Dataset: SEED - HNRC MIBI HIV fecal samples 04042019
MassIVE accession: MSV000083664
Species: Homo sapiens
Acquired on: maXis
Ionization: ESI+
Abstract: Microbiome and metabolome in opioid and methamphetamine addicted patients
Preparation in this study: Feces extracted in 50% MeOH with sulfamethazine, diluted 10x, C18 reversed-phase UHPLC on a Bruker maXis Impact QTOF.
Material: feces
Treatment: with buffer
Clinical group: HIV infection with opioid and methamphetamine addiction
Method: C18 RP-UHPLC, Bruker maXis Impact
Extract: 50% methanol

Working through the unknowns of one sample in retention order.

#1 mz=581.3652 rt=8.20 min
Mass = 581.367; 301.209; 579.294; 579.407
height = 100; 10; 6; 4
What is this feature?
Tentative composition C30H54NaO9+. This ion alone may not settle the call.

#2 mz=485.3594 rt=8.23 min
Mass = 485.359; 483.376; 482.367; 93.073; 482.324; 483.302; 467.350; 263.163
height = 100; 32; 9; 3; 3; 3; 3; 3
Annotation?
Tentative composition C29H50NaO4+. This ion alone may not settle the call.

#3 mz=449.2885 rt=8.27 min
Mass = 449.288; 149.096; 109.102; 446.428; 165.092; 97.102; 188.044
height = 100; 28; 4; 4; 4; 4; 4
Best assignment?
Low-mass fragments fit 165.092 C10H13O2+, 109.102 C8H13+, 97.102 C7H13+.

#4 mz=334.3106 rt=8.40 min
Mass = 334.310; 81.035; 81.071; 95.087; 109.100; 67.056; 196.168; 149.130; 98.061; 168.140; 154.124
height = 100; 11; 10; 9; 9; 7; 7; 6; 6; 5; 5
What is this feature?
Tentative composition C22H40NO+.

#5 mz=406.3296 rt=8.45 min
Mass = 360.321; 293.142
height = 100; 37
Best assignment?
Tentative composition C25H44NO3+. A better scan would help confirm this.

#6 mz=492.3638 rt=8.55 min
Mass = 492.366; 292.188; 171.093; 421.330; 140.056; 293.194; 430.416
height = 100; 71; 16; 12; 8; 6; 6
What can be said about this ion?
Ion C27H51NNaO5+, likely [M+Na]+ of C27H51NO5; structure open. Likely class: Carboxylic acids and derivatives.
Assigned peaks: 140.056 C3H10NO5+; 292.188 C15H27NNaO3+; 492.366 C27H51NNaO5+ precursor

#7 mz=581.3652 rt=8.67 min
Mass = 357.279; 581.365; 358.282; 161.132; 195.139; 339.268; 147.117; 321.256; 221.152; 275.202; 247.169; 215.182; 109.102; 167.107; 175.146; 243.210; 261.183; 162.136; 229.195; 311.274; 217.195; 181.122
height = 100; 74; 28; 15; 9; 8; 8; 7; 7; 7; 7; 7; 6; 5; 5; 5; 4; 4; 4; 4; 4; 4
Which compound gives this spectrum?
Low-mass fragments fit 147.117 C11H15+, 109.102 C8H13+.

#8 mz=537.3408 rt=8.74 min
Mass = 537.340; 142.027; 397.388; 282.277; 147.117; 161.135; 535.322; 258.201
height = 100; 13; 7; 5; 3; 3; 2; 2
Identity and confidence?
Tentative composition C28H50NaO8+. This ion alone may not settle the call.
